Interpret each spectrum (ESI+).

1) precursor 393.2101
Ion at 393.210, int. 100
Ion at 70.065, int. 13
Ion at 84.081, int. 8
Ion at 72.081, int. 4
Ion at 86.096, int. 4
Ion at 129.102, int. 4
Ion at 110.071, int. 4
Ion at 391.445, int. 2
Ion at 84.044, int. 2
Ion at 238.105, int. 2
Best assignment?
By mass alone: 129.102 C6H13N2O+, 110.071 C5H8N3+, 86.096 C5H12N+, 84.081 C5H10N+, 84.044 C4H6NO+, 72.081 C4H10N+, 70.065 C4H8N+. Commonly read as 110.071 (histidine immonium), 86.096 (leucine or isoleucine immonium), 84.081 (lysine or pipecolate immonium), though other structures fit. No formula scored well. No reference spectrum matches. Retention 2.4 min.

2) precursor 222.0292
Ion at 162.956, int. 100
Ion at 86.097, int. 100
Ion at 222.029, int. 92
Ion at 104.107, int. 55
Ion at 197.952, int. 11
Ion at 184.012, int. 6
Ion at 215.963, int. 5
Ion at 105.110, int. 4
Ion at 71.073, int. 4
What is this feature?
[M+K]+ of C5H14NO4P, probably Phosphocholine, C[N+](C)(C)CCOP(=O)([O-])O. Retention 0.3 min.
Candidates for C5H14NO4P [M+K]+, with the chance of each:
Phosphocholine, C[N+](C)(C)CCOP(=O)([O-])O (0.89)
other (0.11)
Annotated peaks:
86.097: C5H12N+
104.107: C5H14NO+ choline
162.956: C2H5KO4P+ (C3H9N lost)
222.029: precursor

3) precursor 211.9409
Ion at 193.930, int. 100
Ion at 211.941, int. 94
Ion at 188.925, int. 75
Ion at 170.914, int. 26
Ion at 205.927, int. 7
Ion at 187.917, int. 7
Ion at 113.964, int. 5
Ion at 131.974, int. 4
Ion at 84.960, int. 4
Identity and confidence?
Reads as inorganic or metal-containing ion. Retention 1.1 min.

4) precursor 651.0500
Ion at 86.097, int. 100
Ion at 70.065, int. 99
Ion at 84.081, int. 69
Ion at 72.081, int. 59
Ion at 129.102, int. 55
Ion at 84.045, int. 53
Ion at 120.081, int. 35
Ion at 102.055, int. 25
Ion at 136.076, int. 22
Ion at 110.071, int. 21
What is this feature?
By mass alone: 136.076 C8H10NO+, 129.102 C6H13N2O+, 120.081 C8H10N+, 110.071 C5H8N3+, 102.055 C4H8NO2+, 86.097 C5H12N+, 84.081 C5H10N+, 84.045 C4H6NO+, 72.081 C4H10N+, 70.065 C4H8N+. Commonly read as 136.076 (tyrosine immonium), 120.081 (phenylalanine immonium), 110.071 (histidine immonium), though other structures fit. No formula scored well. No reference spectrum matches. Retention 4.2 min.

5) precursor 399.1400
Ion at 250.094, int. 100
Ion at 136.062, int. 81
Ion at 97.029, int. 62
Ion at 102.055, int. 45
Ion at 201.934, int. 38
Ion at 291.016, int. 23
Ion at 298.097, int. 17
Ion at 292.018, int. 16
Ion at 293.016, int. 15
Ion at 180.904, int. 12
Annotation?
By mass alone: 136.062 C5H6N5+, 102.055 C4H8NO2+, 97.029 C5H5O2+. Commonly read as 136.062 (protonated adenine), though other structures fit. No formula scored well. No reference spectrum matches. Retention 0.2 min.

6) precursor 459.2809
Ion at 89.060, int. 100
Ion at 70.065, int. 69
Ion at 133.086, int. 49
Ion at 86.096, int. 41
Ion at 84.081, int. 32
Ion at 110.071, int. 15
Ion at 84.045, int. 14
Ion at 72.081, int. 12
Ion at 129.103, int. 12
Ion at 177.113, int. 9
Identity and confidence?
Likely formula C21H38N4O7 ([M+H]+, ion C21H39N4O7+). This scan alone may not settle the call. Retention 2.7 min.
Annotated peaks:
70.065: C4H8N+
72.081: C4H10N+
84.045: C4H6NO+
84.081: C5H10N+
86.096: C5H12N+
89.060: C4H9O2+
110.071: C5H8N3+
129.103: C6H13N2O+
133.086: C6H13O3+

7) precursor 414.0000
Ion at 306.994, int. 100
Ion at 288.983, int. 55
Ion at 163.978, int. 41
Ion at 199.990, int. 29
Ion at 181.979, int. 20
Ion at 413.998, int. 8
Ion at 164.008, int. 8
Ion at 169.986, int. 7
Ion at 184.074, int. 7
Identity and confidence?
No formula scored well. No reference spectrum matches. Retention 0.3 min.

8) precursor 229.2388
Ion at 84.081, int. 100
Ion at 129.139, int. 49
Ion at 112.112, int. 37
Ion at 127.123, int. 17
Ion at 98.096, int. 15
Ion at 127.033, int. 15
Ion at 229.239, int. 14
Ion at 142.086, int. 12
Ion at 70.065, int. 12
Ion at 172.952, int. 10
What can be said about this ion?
Likely formula C12H28N4 ([M+H]+, ion C12H29N4+). Retention 0.4 min.
Candidates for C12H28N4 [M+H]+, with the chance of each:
CC=NCCCNCCCCNCCCN (0.10)
1,4,8,13-tetrazacyclohexadecane, C1CCNCCCNCCNCCCNC1 (0.07)
other (0.83)
Annotated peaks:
70.065: C4H8N+
84.081: C5H10N+
98.096: C6H12N+
112.112: C7H14N+
127.123: C7H15N2+
129.139: C7H17N2+
229.239: precursor

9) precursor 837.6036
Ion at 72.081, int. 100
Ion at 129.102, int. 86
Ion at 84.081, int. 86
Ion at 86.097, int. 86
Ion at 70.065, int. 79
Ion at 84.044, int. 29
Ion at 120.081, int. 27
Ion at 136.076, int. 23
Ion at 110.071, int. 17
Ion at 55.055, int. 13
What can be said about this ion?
By mass alone: 136.076 C8H10NO+, 129.102 C6H13N2O+, 120.081 C8H10N+, 110.071 C5H8N3+, 86.097 C5H12N+, 84.081 C5H10N+, 84.044 C4H6NO+, 72.081 C4H10N+, 70.065 C4H8N+, 55.055 C4H7+. Commonly read as 136.076 (tyrosine immonium), 120.081 (phenylalanine immonium), 110.071 (histidine immonium), though other structures fit. No formula scored well. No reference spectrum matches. Retention 3.9 min.

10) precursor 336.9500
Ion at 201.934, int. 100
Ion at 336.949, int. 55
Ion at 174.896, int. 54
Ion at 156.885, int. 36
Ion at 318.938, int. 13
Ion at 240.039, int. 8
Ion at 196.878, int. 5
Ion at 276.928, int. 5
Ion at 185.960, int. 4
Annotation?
Reads as inorganic or metal-containing ion. Retention 0.3 min.

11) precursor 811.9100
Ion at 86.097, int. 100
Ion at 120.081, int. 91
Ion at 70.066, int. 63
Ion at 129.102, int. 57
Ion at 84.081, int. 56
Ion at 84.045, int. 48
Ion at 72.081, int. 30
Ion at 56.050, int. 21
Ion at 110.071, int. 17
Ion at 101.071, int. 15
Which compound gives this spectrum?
By mass alone: 129.102 C6H13N2O+, 120.081 C8H10N+, 110.071 C5H8N3+, 101.071 C4H9N2O+, 86.097 C5H12N+, 84.081 C5H10N+, 84.045 C4H6NO+, 72.081 C4H10N+, 70.066 C4H8N+, 56.050 C3H6N+. Commonly read as 120.081 (phenylalanine immonium), 110.071 (histidine immonium), 86.097 (leucine or isoleucine immonium), though other structures fit. No formula scored well. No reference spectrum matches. Retention 4.1 min.

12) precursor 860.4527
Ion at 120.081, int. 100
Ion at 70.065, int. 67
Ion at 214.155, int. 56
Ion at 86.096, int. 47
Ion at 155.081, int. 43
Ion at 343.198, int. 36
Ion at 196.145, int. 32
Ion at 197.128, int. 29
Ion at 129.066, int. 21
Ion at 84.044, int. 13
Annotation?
By mass alone: 129.066 C5H9N2O2+, 120.081 C8H10N+, 86.096 C5H12N+, 84.044 C4H6NO+, 70.065 C4H8N+. Commonly read as 120.081 (phenylalanine immonium), 86.096 (leucine or isoleucine immonium), 70.065 (proline immonium), though other structures fit. No formula scored well. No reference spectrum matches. Retention 3.1 min.

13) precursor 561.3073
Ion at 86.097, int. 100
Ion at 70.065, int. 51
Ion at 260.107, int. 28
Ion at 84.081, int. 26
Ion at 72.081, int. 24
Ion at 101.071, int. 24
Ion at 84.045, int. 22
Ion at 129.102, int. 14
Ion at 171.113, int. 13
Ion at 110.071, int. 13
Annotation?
By mass alone: 110.071 C5H8N3+, 101.071 C4H9N2O+, 86.097 C5H12N+, 84.081 C5H10N+, 84.045 C4H6NO+, 72.081 C4H10N+, 70.065 C4H8N+. Commonly read as 86.097 (leucine or isoleucine immonium), 84.081 (lysine or pipecolate immonium), 84.045 (glutamate or glutamine fragment), though other structures fit. Tentative formulas, best first: C32H41N4O5+ (score 0.11, explains 95%). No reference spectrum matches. Retention 3.0 min.

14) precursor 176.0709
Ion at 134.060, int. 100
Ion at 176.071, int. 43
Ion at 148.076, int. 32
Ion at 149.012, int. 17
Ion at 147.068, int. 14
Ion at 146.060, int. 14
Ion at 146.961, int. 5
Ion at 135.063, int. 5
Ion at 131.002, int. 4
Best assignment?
[M+H]+ of C10H9NO2, probably 5-Hydroxyindoleacetaldehyde, O=CCc1c[nH]c2ccc(O)cc12. Retention 1.2 min.
Candidates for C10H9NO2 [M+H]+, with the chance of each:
5-Hydroxyindoleacetaldehyde, O=CCc1c[nH]c2ccc(O)cc12 (0.74)
other (0.26)
Annotated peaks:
134.060: C8H8NO+ (C2H2O lost)
146.060: C9H8NO+ (CH2O lost)
147.068: C9H9NO+•
148.076: C9H10NO+ (CO lost)
176.071: precursor

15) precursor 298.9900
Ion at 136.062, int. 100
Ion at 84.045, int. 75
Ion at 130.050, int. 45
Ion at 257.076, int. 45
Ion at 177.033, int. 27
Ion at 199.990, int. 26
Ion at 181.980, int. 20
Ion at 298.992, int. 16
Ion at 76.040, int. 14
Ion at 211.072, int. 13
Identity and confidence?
By mass alone: 84.045 C4H6NO+, 76.040 C2H6NO2+. Commonly read as 84.045 (glutamate or glutamine fragment), though other structures fit. No formula scored well. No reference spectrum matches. Retention 0.3 min.

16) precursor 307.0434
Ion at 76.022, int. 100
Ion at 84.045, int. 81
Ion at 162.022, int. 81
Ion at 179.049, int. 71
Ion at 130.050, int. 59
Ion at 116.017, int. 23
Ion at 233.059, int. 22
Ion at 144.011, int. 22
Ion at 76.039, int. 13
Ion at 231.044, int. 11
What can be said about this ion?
By mass alone: 130.050 C5H8NO3+, 84.045 C4H6NO+, 76.039 C2H6NO2+. Commonly read as 84.045 (glutamate or glutamine fragment), though other structures fit. No formula scored well. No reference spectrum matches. Retention 0.3 min.

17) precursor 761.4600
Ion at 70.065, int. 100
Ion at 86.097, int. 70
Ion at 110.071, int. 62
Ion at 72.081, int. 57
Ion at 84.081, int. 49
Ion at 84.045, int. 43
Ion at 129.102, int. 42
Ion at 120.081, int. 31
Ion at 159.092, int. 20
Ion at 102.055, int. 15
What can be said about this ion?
By mass alone: 159.092 C10H11N2+, 129.102 C6H13N2O+, 120.081 C8H10N+, 110.071 C5H8N3+, 102.055 C4H8NO2+, 86.097 C5H12N+, 84.081 C5H10N+, 84.045 C4H6NO+, 72.081 C4H10N+, 70.065 C4H8N+. Commonly read as 159.092 (tryptophan immonium), 120.081 (phenylalanine immonium), 110.071 (histidine immonium), though other structures fit. No formula scored well. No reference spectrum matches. Retention 4.0 min.

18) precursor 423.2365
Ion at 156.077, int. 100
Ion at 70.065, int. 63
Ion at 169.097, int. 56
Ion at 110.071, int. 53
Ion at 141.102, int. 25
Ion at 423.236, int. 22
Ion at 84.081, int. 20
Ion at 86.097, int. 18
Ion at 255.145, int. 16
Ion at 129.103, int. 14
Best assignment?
Likely formula C19H30N6O5 ([M+H]+, ion C19H31N6O5+). Class: Polypeptides. Retention 2.4 min.
Candidates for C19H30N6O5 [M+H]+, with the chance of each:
CC(NC(=O)C1CCCN1)C(=O)NC(C(=O)NC(Cc1cnc[nH]1)C(=O)O)C(C)C (in silico) (0.13)
CC(N)C(=O)N1CCCC1C(=O)NC(C(=O)NC(Cc1cnc[nH]1)C(=O)O)C(C)C (in silico) (0.08)
other (0.79)
Annotated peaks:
70.065: C4H8N+
84.081: C5H10N+
86.097: C5H12N+
110.071: C5H8N3+
129.103: C6H13N2O+
141.102: C7H13N2O+
156.077: C6H10N3O2+
169.097: C8H13N2O2+
255.145: C11H19N4O3+
423.236: precursor

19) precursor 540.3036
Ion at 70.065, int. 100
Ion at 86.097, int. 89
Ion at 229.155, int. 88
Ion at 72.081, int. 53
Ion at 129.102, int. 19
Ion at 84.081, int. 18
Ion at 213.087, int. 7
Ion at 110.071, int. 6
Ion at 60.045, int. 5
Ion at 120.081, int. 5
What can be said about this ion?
Best ion formula, uncertain: C25H42N5O8+. Another ion of the same compound would help confirm this. Retention 2.8 min.
Annotated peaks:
60.045: C2H6NO+
70.065: C4H8N+
72.081: C4H10N+
84.081: C5H10N+
86.097: C5H12N+
110.071: C5H8N3+
120.081: C8H10N+
129.102: C6H13N2O+
213.087: C9H13N2O4+
229.155: C11H21N2O3+

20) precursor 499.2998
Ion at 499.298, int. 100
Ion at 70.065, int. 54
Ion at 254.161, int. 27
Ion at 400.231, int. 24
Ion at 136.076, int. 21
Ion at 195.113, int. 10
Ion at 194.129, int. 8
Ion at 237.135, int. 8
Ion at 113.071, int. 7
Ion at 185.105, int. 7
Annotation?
By mass alone: 136.076 C8H10NO+, 113.071 C5H9N2O+, 70.065 C4H8N+. Commonly read as 136.076 (tyrosine immonium), 70.065 (proline immonium), though other structures fit. No formula scored well. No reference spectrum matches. Retention 2.3 min.

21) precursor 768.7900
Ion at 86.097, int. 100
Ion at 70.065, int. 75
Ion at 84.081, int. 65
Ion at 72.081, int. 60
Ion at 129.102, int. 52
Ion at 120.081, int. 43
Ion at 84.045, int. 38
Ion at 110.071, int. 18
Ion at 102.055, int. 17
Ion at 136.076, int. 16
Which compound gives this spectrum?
By mass alone: 136.076 C8H10NO+, 129.102 C6H13N2O+, 120.081 C8H10N+, 110.071 C5H8N3+, 102.055 C4H8NO2+, 86.097 C5H12N+, 84.081 C5H10N+, 84.045 C4H6NO+, 72.081 C4H10N+, 70.065 C4H8N+. Commonly read as 136.076 (tyrosine immonium), 120.081 (phenylalanine immonium), 110.071 (histidine immonium), though other structures fit. No formula scored well. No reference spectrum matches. Retention 4.3 min.

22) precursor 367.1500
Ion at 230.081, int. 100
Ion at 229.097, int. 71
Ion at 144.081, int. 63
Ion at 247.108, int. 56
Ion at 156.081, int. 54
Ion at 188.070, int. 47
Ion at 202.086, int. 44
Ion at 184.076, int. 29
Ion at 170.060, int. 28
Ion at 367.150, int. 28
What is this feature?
[M+H]+ of C17H22N2O7; probably 1-beta-D-Glucopyranosyl-L-tryptophan, NC(Cc1cn(C2OC(CO)C(O)C(O)C2O)c2ccccc12)C(=O)O or a near isomer. Retention 0.4 min.
Candidates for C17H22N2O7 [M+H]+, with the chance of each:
Tryptophan 2-C-mannoside, NC(Cc1c(C2OC(CO)C(O)C(O)C2O)[nH]c2ccccc12)C(=O)O (0.30)
O=C(O)C1Cc2c([nH]c3ccccc23)C(C(O)C(O)C(O)C(O)CO)N1 (0.12)
1-beta-D-Glucopyranosyl-L-tryptophan, NC(Cc1cn(C2OC(CO)C(O)C(O)C2O)c2ccccc12)C(=O)O (0.10)
other (0.48)
Annotated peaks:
144.081: C10H10N+
156.081: C11H10N+
170.060: C11H8NO+
184.076: C12H10NO+
188.070: C11H10NO2+
202.086: C12H12NO2+
229.097: C13H13N2O2+
230.081: C13H12NO3+
247.108: C13H15N2O3+
367.150: precursor

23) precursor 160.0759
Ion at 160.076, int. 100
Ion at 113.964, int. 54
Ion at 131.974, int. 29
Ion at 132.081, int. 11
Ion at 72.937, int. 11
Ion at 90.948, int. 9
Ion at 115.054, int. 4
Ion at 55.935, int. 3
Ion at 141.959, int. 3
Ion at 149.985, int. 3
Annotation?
Composition C10H10NO+; not identified further. Retention 1.1 min.

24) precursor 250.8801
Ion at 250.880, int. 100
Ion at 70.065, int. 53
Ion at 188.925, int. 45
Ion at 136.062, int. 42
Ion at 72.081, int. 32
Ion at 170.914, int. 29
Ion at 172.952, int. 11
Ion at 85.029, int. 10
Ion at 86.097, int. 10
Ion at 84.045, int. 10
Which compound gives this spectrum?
Losses from the precursor: HPO3 to 170.914. No formula scored well. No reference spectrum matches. Retention 0.4 min.

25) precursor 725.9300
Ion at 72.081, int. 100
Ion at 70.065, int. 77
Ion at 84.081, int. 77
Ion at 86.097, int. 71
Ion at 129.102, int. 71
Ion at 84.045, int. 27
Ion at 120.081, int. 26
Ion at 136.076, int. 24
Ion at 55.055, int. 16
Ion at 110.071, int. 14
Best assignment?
By mass alone: 136.076 C8H10NO+, 129.102 C6H13N2O+, 120.081 C8H10N+, 110.071 C5H8N3+, 86.097 C5H12N+, 84.081 C5H10N+, 84.045 C4H6NO+, 72.081 C4H10N+, 70.065 C4H8N+, 55.055 C4H7+. Commonly read as 136.076 (tyrosine immonium), 120.081 (phenylalanine immonium), 86.097 (leucine or isoleucine immonium), though other structures fit. No formula scored well. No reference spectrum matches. Retention 4.0 min.

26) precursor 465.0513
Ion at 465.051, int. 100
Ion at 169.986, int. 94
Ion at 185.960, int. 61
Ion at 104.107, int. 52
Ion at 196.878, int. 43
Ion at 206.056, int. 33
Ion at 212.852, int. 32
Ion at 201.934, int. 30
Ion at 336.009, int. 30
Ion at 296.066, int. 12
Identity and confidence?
Losses from the precursor: C5H7NO3 to 336.009. By mass alone: 104.107 C5H14NO+. Commonly read as 104.107 (choline), though other structures fit. No formula scored well. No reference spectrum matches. Retention 0.3 min.

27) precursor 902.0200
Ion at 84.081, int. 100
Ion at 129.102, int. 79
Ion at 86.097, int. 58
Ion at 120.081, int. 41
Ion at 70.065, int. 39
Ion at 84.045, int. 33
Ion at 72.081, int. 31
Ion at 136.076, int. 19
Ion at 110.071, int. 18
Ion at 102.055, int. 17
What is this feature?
By mass alone: 136.076 C8H10NO+, 129.102 C6H13N2O+, 120.081 C8H10N+, 110.071 C5H8N3+, 102.055 C4H8NO2+, 86.097 C5H12N+, 84.081 C5H10N+, 84.045 C4H6NO+, 72.081 C4H10N+, 70.065 C4H8N+. Commonly read as 136.076 (tyrosine immonium), 120.081 (phenylalanine immonium), 110.071 (histidine immonium), though other structures fit. No formula scored well. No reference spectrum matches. Retention 3.8 min.

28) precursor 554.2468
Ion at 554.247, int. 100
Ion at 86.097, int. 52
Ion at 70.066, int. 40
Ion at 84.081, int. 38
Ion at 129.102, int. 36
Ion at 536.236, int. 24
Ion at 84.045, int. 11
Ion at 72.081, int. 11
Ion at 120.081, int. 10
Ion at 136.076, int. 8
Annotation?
Losses from the precursor: H2O to 536.236. By mass alone: 136.076 C8H10NO+, 129.102 C6H13N2O+, 120.081 C8H10N+, 86.097 C5H12N+, 84.081 C5H10N+, 84.045 C4H6NO+, 72.081 C4H10N+, 70.066 C4H8N+. Commonly read as 136.076 (tyrosine immonium), 120.081 (phenylalanine immonium), 86.097 (leucine or isoleucine immonium), though other structures fit. Tentative formulas, best first: C27H37N3NaO8+ (score 0.29, explains 88%). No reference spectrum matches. Retention 3.8 min.

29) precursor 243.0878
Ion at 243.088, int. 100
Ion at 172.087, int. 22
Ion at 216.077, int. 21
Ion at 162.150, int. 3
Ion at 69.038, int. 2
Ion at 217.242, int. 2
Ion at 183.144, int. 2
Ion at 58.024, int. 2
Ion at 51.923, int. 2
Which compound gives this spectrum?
[M+H]+ of C12H10N4O2; best candidate, uncertain: lumichrome, Cc1cc2nc3[nH]c(=O)[nH]c(=O)c3nc2cc1C. Retention 3.2 min.
Candidates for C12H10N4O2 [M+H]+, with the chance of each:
lumichrome, Cc1cc2nc3[nH]c(=O)[nH]c(=O)c3nc2cc1C (0.62)
Cc1cc(C)c2nc3c(=O)[nH][nH]c(=O)c3nc2c1 (0.07)
6,9-dimethyl-1H-benzo[g]pteridine-2,4-dione, Cc1ccc(C)c2nc3c(=O)[nH]c(=O)[nH]c3nc12 (0.06)
7,9-dimethyl-1H-benzo[g]pteridine-2,4-dione, Cc1cc(C)c2nc3[nH]c(=O)[nH]c(=O)c3nc2c1 (0.03)
other (0.22)
Annotated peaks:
172.087: C10H10N3+ (C2HNO2 lost)
216.077: C11H10N3O2+ (HCN lost)
243.088: precursor

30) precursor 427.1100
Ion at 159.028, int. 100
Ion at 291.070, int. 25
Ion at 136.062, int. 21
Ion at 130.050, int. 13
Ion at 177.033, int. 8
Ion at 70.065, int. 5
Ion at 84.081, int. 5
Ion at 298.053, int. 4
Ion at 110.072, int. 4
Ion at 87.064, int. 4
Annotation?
By mass alone: 136.062 C5H6N5+, 130.050 C5H8NO3+, 70.065 C4H8N+. Commonly read as 136.062 (protonated adenine), though other structures fit. No formula scored well. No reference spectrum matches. Retention 0.4 min.

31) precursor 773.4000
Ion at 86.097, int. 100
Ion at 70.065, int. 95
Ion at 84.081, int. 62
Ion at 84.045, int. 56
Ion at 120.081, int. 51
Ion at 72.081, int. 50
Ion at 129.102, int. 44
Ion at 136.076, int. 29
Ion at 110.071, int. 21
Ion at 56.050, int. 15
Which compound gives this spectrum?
By mass alone: 136.076 C8H10NO+, 129.102 C6H13N2O+, 120.081 C8H10N+, 110.071 C5H8N3+, 86.097 C5H12N+, 84.081 C5H10N+, 84.045 C4H6NO+, 72.081 C4H10N+, 70.065 C4H8N+, 56.050 C3H6N+. Commonly read as 136.076 (tyrosine immonium), 120.081 (phenylalanine immonium), 110.071 (histidine immonium), though other structures fit. No formula scored well. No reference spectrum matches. Retention 4.2 min.

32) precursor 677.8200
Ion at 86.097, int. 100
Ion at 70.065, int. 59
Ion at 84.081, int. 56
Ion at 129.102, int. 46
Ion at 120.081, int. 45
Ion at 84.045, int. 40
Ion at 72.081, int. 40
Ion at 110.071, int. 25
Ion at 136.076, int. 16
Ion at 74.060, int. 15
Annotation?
By mass alone: 136.076 C8H10NO+, 129.102 C6H13N2O+, 120.081 C8H10N+, 110.071 C5H8N3+, 86.097 C5H12N+, 84.081 C5H10N+, 84.045 C4H6NO+, 74.060 C3H8NO+, 72.081 C4H10N+, 70.065 C4H8N+. Commonly read as 136.076 (tyrosine immonium), 120.081 (phenylalanine immonium), 110.071 (histidine immonium), though other structures fit. No formula scored well. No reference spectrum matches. Retention 4.3 min.

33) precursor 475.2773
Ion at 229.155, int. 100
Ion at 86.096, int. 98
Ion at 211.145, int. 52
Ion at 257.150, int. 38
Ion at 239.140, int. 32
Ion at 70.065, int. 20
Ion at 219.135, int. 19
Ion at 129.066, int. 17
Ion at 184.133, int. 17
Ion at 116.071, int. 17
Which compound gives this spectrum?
Best ion formula, uncertain: C21H39N4O8+. Retention 2.4 min.
Annotated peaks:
70.065: C4H8N+
86.096: C5H12N+
116.071: C5H10NO2+
129.066: C5H9N2O2+
184.133: C10H18NO2+
211.145: C11H19N2O2+
219.135: C9H19N2O4+
229.155: C11H21N2O3+
239.140: C12H19N2O3+
257.150: C12H21N2O4+

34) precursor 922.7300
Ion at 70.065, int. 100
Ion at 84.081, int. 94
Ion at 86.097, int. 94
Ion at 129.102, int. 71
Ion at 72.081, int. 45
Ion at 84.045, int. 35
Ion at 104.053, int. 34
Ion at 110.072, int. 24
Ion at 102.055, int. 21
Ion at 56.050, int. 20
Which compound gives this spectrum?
By mass alone: 129.102 C6H13N2O+, 110.072 C5H8N3+, 102.055 C4H8NO2+, 86.097 C5H12N+, 84.081 C5H10N+, 84.045 C4H6NO+, 72.081 C4H10N+, 70.065 C4H8N+, 56.050 C3H6N+. Commonly read as 110.072 (histidine immonium), 86.097 (leucine or isoleucine immonium), 84.081 (lysine or pipecolate immonium), though other structures fit. No formula scored well. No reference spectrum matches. Retention 3.8 min.

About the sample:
Organism: Mus musculus
MS platform: Q Exactive
Method: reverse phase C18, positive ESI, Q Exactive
Extract: methanol-water (1:1)
Material: colon
Study: ABX 3D Mouse Plates 1-16
Tags: 3DMouse
